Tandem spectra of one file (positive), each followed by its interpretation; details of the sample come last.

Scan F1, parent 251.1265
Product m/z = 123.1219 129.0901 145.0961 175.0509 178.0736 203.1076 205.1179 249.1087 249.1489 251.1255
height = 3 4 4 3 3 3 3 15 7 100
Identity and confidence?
Ion formula probably C12H20NaO4+. This scan alone may not settle the call. Retention time: 3.0 min.

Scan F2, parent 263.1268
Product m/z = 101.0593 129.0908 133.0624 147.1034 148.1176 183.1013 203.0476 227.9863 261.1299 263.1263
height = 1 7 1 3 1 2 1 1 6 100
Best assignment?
Ion formula probably C15H19O4+. This scan alone may not settle the call. Retention time: 3.1 min.

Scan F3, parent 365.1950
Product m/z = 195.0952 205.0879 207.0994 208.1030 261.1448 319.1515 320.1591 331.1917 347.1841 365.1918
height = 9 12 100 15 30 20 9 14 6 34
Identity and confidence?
C18H30NaO6+; most likely C18H30O6 as [M+Na]+. No structure assigned. This scan alone may not settle the call. Estimated probability 0.84. Retention time: 3.3 min.
Assigned peaks: 365.1918 = C18H30NaO6+ (precursor); 347.1841 = C18H28NaO5+; 319.1515 = C16H24NaO5+; 261.1448 = C14H22NaO3+

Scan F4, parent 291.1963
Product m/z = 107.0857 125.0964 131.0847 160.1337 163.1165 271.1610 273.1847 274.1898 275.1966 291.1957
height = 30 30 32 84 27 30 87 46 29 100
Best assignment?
Composition C18H27O3+; not identified further. Retention time: 3.3 min.

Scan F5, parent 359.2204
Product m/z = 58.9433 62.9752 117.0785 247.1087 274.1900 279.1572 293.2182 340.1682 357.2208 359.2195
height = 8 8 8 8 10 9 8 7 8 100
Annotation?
Ion formula probably C22H31O4+. This scan alone may not settle the call. Retention time: 3.4 min.

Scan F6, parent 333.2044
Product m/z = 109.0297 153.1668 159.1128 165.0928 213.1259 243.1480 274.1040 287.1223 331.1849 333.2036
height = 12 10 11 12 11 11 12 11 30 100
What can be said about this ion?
Ion formula probably C20H29O4+. This scan alone may not settle the call. Retention time: 3.5 min.

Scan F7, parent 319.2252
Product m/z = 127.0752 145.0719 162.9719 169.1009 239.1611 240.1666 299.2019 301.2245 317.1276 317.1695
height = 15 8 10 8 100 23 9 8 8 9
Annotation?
Ion formula probably C20H31O3+. This scan alone may not settle the call. Some main peaks are unassigned, so the spectrum may be mixed. Retention time: 3.7 min.

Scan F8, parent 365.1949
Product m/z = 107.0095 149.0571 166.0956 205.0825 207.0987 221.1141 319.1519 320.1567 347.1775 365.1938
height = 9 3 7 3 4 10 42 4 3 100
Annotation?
C18H30NaO6+; most likely C18H30O6 as [M+Na]+. No structure assigned. This scan alone may not settle the call. Estimated probability 0.81. Retention time: 3.7 min.
Assigned peaks: 365.1938 = C18H30NaO6+ (precursor); 319.1519 = C16H24NaO5+; 221.1141 = C11H18NaO3+; 207.0987 = C10H16NaO3+; 205.0825 = C10H14NaO3+; 149.0571 = C7H10NaO2+; 107.0095 = C4H4NaO2+

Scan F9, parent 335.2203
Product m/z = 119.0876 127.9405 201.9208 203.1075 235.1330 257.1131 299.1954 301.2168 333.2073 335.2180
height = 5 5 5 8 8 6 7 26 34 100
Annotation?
Ion formula probably C20H31O4+. Retention time: 4.0 min.

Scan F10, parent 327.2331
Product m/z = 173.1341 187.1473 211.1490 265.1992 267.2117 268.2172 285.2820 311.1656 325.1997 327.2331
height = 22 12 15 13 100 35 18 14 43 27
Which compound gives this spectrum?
Ion formula probably C22H31O2+. Estimated probability 0.85. Retention time: 4.2 min.
Assigned peaks: 327.2331 = C22H31O2+ (precursor); 267.2117 = C20H27+; 211.1490 = C16H19+; 187.1473 = C14H19+; 173.1341 = C13H17+

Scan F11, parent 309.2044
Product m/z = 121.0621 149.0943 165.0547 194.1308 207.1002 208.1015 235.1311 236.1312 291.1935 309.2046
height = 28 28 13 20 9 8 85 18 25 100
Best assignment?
C16H30NaO4+; most likely C16H30O4 as [M+Na]+. No structure assigned. This scan alone may not settle the call. Estimated probability 0.79. Retention time: 4.6 min.
Assigned peaks: 309.2046 = C16H30NaO4+ (precursor); 291.1935 = C16H28NaO3+; 235.1311 = C12H20NaO3+; 207.1002 = C10H16NaO3+; 121.0621 = C6H10NaO+

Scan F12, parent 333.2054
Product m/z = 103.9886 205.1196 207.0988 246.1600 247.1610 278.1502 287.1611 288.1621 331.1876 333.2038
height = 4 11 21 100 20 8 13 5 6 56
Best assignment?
Ion formula probably C18H30NaO4+. Estimated probability 0.53. Retention time: 4.7 min.
Chance of each structure for C18H30O4 [M+Na]+: CCC(C)C(=O)CC=CCC1CC1CC(O)C(CC)C(=O)O: 0.06; ketomycolic acid type-3 (XIII'), CCC(C)C(=O)CC1CC1CC=CCC(O)C(CC)C(=O)O: 0.05; not listed: 0.89
Assigned peaks: 333.2038 = C18H30NaO4+ (precursor); 287.1611 = C16H24NaO3+; 207.0988 = C10H16NaO3+; 205.1196 = C11H18NaO2+

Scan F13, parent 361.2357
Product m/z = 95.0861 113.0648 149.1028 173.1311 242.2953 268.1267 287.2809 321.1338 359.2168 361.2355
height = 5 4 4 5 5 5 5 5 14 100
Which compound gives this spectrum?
Ion formula probably C20H34NaO4+. This scan alone may not settle the call. Retention time: 5.1 min.

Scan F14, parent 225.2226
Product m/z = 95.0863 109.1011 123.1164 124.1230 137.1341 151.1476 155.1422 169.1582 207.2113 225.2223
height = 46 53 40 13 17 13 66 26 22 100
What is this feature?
Ion formula probably C15H29O+. Estimated probability 0.61. Retention time: 5.3 min.
Assigned peaks: 225.2223 = C15H29O+ (precursor); 207.2113 = C15H27+; 169.1582 = C11H21O+; 155.1422 = C10H19O+; 151.1476 = C11H19+; 137.1341 = C10H17+; 123.1164 = C9H15+; 109.1011 = C8H13+; 95.0863 = C7H11+

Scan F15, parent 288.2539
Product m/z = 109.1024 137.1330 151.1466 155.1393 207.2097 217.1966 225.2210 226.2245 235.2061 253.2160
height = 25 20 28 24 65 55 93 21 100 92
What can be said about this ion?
Ion formula probably C16H34NO3+. Estimated probability 0.89. Retention time: 5.3 min.
Assigned peaks: 253.2160 = C16H29O2+; 235.2061 = C16H27O+; 225.2210 = C15H29O+; 217.1966 = C16H25+; 207.2097 = C15H27+; 151.1466 = C11H19+; 137.1330 = C10H17+; 109.1024 = C8H13+

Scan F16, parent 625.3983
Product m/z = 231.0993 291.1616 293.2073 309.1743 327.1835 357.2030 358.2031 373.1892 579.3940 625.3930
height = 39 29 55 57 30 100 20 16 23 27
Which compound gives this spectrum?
C32H58NaO10+; most likely C32H58O10 as [M+Na]+. No structure assigned. This ion alone may not settle the call. Estimated probability 0.72. Retention time: 5.3 min.
Assigned peaks: 625.3930 = C32H58NaO10+ (precursor); 373.1892 = C18H29O8+; 327.1835 = C17H27O6+; 293.2073 = C16H30NaO3+; 291.1616 = C17H23O4+

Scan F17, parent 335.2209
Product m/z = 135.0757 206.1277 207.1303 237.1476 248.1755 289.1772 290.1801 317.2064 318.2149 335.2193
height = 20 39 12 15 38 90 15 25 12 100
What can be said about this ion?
Ion formula probably C20H31O4+. Estimated probability 0.66. Retention time: 5.6 min.
Assigned peaks: 335.2193 = C20H31O4+ (precursor); 289.1772 = C18H25O3+; 237.1476 = C14H21O3+

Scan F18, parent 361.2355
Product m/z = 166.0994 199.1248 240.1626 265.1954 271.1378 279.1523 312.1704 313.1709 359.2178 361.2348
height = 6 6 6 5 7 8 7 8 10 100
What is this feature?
Ion formula probably C22H33O4+. This scan alone may not settle the call. Retention time: 5.9 min.

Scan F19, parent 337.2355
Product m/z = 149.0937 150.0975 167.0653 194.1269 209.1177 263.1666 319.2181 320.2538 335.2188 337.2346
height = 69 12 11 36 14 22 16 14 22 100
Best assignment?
Ion formula probably C20H33O4+. This scan alone may not settle the call. Some main peaks are unassigned, so the spectrum may be mixed. Retention time: 6.1 min.

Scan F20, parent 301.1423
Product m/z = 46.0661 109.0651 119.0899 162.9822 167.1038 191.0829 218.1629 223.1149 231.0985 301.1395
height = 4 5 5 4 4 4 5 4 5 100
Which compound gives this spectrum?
Ion formula probably C16H22NaO4+. This ion alone may not settle the call. Retention time: 6.1 min.

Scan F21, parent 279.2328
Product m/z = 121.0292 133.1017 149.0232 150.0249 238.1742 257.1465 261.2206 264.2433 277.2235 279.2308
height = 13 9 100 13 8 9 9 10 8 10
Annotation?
Ion formula probably C18H31O2+. Some main peaks are unassigned, so the spectrum may be mixed. Retention time: 6.1 min.

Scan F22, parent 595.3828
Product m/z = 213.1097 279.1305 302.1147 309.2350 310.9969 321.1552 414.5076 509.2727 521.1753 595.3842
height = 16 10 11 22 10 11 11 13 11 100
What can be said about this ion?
Ion formula probably C31H56NaO9+. This ion alone may not settle the call. Retention time: 6.2 min.

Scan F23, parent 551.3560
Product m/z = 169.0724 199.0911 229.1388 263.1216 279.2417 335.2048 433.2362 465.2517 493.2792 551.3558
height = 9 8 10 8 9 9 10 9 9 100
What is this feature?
Ion formula probably C29H52NaO8+. This ion alone may not settle the call. Retention time: 6.2 min.

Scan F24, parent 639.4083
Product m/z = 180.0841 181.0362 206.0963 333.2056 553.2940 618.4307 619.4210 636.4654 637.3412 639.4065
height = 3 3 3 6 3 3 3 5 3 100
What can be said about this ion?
Ion formula probably C33H60NaO10+. This ion alone may not settle the call. Retention time: 6.2 min.

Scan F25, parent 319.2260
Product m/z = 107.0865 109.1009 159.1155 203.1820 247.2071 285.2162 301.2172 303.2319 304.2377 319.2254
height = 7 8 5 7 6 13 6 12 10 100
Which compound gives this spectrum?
Ion formula probably C20H31O3+. Retention time: 6.3 min.

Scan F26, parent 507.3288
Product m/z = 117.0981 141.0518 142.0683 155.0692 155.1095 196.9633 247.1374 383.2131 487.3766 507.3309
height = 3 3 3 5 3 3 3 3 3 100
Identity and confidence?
Ion formula probably C29H47O7+. This scan alone may not settle the call. Retention time: 6.3 min.

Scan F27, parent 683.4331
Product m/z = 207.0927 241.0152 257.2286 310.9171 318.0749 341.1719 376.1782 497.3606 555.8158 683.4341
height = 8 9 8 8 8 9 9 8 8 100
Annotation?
Ion formula probably C35H64NaO11+. This ion alone may not settle the call. Retention time: 6.3 min.

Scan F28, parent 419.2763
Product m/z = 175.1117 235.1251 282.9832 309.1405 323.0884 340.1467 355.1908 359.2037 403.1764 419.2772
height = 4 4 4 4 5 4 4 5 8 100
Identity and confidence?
Ion formula probably C23H40NaO5+. This ion alone may not settle the call. Retention time: 6.4 min.

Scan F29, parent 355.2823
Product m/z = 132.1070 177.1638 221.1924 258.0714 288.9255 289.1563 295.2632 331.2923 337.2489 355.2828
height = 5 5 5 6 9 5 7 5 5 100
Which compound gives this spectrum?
Ion formula probably C21H39O4+. This scan alone may not settle the call. Retention time: 6.7 min.

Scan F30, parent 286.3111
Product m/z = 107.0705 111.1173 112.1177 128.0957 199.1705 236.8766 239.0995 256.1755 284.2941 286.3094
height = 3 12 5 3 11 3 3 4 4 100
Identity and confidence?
Ion formula probably C18H40NO+. This scan alone may not settle the call. Retention time: 6.8 min.

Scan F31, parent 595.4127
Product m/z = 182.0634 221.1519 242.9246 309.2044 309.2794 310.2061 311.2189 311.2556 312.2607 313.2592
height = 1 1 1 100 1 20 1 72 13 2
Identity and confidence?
Ion formula probably C32H60NaO8+. Estimated probability 0.79. Retention time: 6.8 min.

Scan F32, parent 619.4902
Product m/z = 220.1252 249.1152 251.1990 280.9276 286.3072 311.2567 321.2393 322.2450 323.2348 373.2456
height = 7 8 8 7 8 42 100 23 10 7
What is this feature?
Ion formula probably C36H68NaO6+. This scan alone may not settle the call. Estimated probability 0.73. Retention time: 6.9 min.

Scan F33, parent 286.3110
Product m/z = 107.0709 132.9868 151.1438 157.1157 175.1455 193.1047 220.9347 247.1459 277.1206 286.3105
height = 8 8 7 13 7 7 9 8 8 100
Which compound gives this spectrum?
Composition C18H40NO+; not identified further. This scan alone may not settle the call. Retention time: 7.3 min.

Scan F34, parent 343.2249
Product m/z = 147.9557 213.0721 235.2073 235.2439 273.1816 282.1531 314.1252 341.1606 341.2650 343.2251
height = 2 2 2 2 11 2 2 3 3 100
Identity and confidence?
Ion formula probably C22H31O3+. This scan alone may not settle the call. Retention time: 7.5 min.

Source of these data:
Organism or sample type: Cyanobacteria
Acquired on: maXis
Preparation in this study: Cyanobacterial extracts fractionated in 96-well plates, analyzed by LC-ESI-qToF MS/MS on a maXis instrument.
Method: LC-ESI-qToF MS/MS, maXis
Dataset: Cyanobacteria
Repository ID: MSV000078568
